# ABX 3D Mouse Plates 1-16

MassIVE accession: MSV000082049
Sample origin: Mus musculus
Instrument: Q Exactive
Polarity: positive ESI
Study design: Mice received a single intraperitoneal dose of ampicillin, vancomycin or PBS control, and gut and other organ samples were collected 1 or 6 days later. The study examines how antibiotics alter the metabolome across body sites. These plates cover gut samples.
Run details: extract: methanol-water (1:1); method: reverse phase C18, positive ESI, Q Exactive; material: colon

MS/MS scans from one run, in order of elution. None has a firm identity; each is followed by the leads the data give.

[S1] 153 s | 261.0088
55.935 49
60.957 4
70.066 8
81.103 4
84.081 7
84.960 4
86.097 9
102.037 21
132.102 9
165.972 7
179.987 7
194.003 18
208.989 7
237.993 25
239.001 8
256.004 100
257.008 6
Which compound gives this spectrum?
Likely iron adduct ion: FeC11H11NO3+.

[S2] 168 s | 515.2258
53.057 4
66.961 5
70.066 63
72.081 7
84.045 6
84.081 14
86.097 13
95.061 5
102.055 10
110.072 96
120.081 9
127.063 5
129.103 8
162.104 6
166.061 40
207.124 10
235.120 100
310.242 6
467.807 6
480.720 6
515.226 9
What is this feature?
Ion formula probably C24H31N6O7+.
Structure candidates for C24H30N6O7 [M+H]+, most likely first: 4% NC(CC(=O)O)C(=O)NC(Cc1ccccc1)C(=O)N1CCCC1C(=O)NC(Cc1cnc[nH]1)C(=O)O; 4% O=C(O)CC(NC(=O)C(Cc1cnc[nH]1)NC(=O)C1CCCN1)C(=O)NC(Cc1ccccc1)C(=O)O (in silico); 3% NC(CC(=O)O)C(=O)N1CCCC1C(=O)NC(Cc1cnc[nH]1)C(=O)NC(Cc1ccccc1)C(=O)O (in silico); 89% not listed
Peak assignments: 70.066: C4H8N+; 72.081: C4H10N+; 84.045: C4H6NO+; 84.081: C5H10N+; 86.097: C5H12N+; 95.061: C5H7N2+; 102.055: C4H8NO2+; 110.072: C5H8N3+; 120.081: C8H10N+; 129.103: C6H13N2O+; 162.104: C9H12N3+; 166.061: C7H8N3O2+; 235.120: C11H15N4O2+; 515.226: C24H31N6O7+ (precursor)

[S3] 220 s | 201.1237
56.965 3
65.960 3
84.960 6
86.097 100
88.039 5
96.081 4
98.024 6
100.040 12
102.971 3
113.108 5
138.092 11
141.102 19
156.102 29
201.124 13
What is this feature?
Ion formula probably C9H17N2O3+.
Peak assignments: 86.097: C5H12N+; 88.039: C3H6NO2+; 96.081: C6H10N+; 98.024: C4H4NO2+; 100.040: C4H6NO2+; 113.108: C6H13N2+ (C3H4O3 lost); 138.092: C8H12NO+ (CH5NO2 lost); 141.102: C7H13N2O+ (C2H4O2 lost); 156.102: C8H14NO2+ (CH3NO lost); 201.124: C9H17N2O3+ (precursor)

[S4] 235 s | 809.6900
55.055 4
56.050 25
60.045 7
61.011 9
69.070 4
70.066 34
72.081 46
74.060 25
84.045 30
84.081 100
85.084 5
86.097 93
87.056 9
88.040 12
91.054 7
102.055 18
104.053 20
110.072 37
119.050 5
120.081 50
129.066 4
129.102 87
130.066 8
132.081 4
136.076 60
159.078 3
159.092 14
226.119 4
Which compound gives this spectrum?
Low-mass fragments fit 159.092 C10H11N2+, 136.076 C8H10NO+, 130.066 C9H8N+, 129.102 C6H13N2O+, 120.081 C8H10N+, 110.072 C5H8N3+, 102.055 C4H8NO2+, 91.054 C7H7+, 88.040 C3H6NO2+, 87.056 C3H7N2O+, 86.097 C5H12N+, 84.081 C5H10N+, 84.045 C4H6NO+, 74.060 C3H8NO+, 72.081 C4H10N+, 70.066 C4H8N+, 60.045 C2H6NO+, 56.050 C3H6N+. Commonly read as 136.076 (tyrosine immonium), 120.081 (phenylalanine immonium), 110.072 (histidine immonium), though other structures fit.

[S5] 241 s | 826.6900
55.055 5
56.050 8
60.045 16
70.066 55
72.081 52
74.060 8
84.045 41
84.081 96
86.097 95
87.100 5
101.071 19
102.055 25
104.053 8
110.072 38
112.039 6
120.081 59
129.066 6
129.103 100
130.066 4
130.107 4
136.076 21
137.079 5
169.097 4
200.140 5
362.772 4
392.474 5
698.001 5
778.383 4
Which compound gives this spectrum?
Low-mass fragments fit 136.076 C8H10NO+, 129.103 C6H13N2O+, 129.066 C5H9N2O2+, 120.081 C8H10N+, 112.039 C5H6NO2+, 110.072 C5H8N3+, 102.055 C4H8NO2+, 101.071 C4H9N2O+, 86.097 C5H12N+, 84.081 C5H10N+, 84.045 C4H6NO+, 74.060 C3H8NO+, 72.081 C4H10N+, 70.066 C4H8N+, 60.045 C2H6NO+, 56.050 C3H6N+. Commonly read as 136.076 (tyrosine immonium), 120.081 (phenylalanine immonium), 110.072 (histidine immonium), though other structures fit.

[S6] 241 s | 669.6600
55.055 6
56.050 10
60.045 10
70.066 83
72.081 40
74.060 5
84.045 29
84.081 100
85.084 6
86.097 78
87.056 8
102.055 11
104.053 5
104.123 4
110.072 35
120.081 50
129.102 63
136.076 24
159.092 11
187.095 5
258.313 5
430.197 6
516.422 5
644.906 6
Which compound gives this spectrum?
Low-mass fragments fit 159.092 C10H11N2+, 136.076 C8H10NO+, 129.102 C6H13N2O+, 120.081 C8H10N+, 110.072 C5H8N3+, 102.055 C4H8NO2+, 87.056 C3H7N2O+, 86.097 C5H12N+, 84.081 C5H10N+, 84.045 C4H6NO+, 74.060 C3H8NO+, 72.081 C4H10N+, 70.066 C4H8N+, 60.045 C2H6NO+, 56.050 C3H6N+, 55.055 C4H7+. Commonly read as 136.076 (tyrosine immonium), 120.081 (phenylalanine immonium), 110.072 (histidine immonium), though other structures fit.

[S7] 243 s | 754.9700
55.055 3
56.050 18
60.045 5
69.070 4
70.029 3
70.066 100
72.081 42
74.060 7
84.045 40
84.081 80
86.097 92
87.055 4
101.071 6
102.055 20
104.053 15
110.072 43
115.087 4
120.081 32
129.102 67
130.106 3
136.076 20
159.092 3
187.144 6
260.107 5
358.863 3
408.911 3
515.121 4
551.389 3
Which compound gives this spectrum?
Low-mass fragments fit 136.076 C8H10NO+, 129.102 C6H13N2O+, 120.081 C8H10N+, 110.072 C5H8N3+, 102.055 C4H8NO2+, 101.071 C4H9N2O+, 86.097 C5H12N+, 84.081 C5H10N+, 84.045 C4H6NO+, 74.060 C3H8NO+, 72.081 C4H10N+, 70.066 C4H8N+, 56.050 C3H6N+. Commonly read as 136.076 (tyrosine immonium), 120.081 (phenylalanine immonium), 110.072 (histidine immonium), though other structures fit.

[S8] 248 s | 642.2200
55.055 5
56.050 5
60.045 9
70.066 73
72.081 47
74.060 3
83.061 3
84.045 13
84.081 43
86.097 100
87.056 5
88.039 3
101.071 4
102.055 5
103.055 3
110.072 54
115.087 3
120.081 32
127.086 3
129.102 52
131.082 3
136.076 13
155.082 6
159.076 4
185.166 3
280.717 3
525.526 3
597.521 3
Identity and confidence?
Low-mass fragments fit 155.082 C7H11N2O2+, 136.076 C8H10NO+, 129.102 C6H13N2O+, 120.081 C8H10N+, 110.072 C5H8N3+, 102.055 C4H8NO2+, 86.097 C5H12N+, 84.081 C5H10N+, 84.045 C4H6NO+, 72.081 C4H10N+, 70.066 C4H8N+, 60.045 C2H6NO+. Commonly read as 120.081 (phenylalanine immonium), 110.072 (histidine immonium), 86.097 (leucine or isoleucine immonium), though other structures fit.

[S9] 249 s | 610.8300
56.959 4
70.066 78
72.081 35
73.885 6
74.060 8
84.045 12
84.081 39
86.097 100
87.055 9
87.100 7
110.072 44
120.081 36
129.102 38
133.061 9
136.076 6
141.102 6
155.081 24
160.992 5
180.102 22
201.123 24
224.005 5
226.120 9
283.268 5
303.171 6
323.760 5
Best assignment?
Low-mass fragments fit 136.076 C8H10NO+, 120.081 C8H10N+, 110.072 C5H8N3+, 87.055 C3H7N2O+, 86.097 C5H12N+, 84.081 C5H10N+, 84.045 C4H6NO+, 74.060 C3H8NO+, 72.081 C4H10N+, 70.066 C4H8N+. Commonly read as 120.081 (phenylalanine immonium), 110.072 (histidine immonium), 86.097 (leucine or isoleucine immonium), though other structures fit.

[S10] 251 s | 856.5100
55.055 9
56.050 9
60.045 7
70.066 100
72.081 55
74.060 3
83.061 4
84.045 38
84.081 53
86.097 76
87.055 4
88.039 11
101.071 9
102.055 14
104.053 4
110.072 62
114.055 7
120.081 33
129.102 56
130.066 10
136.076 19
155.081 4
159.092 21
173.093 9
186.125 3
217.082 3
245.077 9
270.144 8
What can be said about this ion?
Low-mass fragments fit 173.093 C7H13N2O3+, 159.092 C10H11N2+, 136.076 C8H10NO+, 130.066 C9H8N+, 129.102 C6H13N2O+, 120.081 C8H10N+, 114.055 C5H8NO2+, 110.072 C5H8N3+, 102.055 C4H8NO2+, 101.071 C4H9N2O+, 88.039 C3H6NO2+, 86.097 C5H12N+, 84.081 C5H10N+, 84.045 C4H6NO+, 72.081 C4H10N+, 70.066 C4H8N+, 60.045 C2H6NO+, 56.050 C3H6N+, 55.055 C4H7+. Commonly read as 159.092 (tryptophan immonium), 136.076 (tyrosine immonium), 120.081 (phenylalanine immonium), though other structures fit.

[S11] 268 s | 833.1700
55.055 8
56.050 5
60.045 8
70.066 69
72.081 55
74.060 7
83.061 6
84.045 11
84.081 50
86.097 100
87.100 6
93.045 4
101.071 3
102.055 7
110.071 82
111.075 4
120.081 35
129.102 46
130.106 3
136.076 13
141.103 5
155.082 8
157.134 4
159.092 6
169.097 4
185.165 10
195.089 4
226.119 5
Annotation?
Low-mass fragments fit 159.092 C10H11N2+, 155.082 C7H11N2O2+, 141.103 C7H13N2O+, 136.076 C8H10NO+, 129.102 C6H13N2O+, 120.081 C8H10N+, 110.071 C5H8N3+, 102.055 C4H8NO2+, 86.097 C5H12N+, 84.081 C5H10N+, 84.045 C4H6NO+, 83.061 C4H7N2+, 74.060 C3H8NO+, 72.081 C4H10N+, 70.066 C4H8N+, 60.045 C2H6NO+, 55.055 C4H7+. Commonly read as 120.081 (phenylalanine immonium), 110.071 (histidine immonium), 86.097 (leucine or isoleucine immonium), though other structures fit.

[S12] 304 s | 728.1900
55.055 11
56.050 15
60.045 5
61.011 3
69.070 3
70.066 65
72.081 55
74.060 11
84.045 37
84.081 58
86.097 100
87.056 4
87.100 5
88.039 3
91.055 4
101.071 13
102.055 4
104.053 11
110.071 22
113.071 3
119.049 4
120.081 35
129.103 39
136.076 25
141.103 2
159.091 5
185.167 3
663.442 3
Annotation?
Low-mass fragments fit 136.076 C8H10NO+, 129.103 C6H13N2O+, 120.081 C8H10N+, 110.071 C5H8N3+, 101.071 C4H9N2O+, 86.097 C5H12N+, 84.081 C5H10N+, 84.045 C4H6NO+, 74.060 C3H8NO+, 72.081 C4H10N+, 70.066 C4H8N+, 56.050 C3H6N+, 55.055 C4H7+. Commonly read as 136.076 (tyrosine immonium), 120.081 (phenylalanine immonium), 110.071 (histidine immonium), though other structures fit.

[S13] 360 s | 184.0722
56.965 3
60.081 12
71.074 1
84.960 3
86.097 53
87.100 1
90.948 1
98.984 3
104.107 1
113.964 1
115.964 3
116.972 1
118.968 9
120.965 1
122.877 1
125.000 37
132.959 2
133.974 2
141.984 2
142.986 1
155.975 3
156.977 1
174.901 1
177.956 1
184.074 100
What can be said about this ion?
Low-mass fragments fit 86.097 C5H12N+, 60.081 C3H10N+.

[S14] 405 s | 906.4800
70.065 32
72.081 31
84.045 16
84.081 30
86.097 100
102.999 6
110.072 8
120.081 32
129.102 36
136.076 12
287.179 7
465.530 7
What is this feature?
Low-mass fragments fit 136.076 C8H10NO+, 129.102 C6H13N2O+, 120.081 C8H10N+, 110.072 C5H8N3+, 86.097 C5H12N+, 84.081 C5H10N+, 84.045 C4H6NO+, 72.081 C4H10N+, 70.065 C4H8N+. Commonly read as 120.081 (phenylalanine immonium), 86.097 (leucine or isoleucine immonium), 84.081 (lysine or pipecolate immonium), though other structures fit.

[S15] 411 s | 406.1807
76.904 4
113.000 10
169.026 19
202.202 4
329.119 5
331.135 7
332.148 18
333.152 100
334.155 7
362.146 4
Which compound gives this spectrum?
Formula candidates: C14H29N3NaO9+ 0.17.

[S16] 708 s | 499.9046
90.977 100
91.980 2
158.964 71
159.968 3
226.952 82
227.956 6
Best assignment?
Reads as inorganic or metal-containing ion.
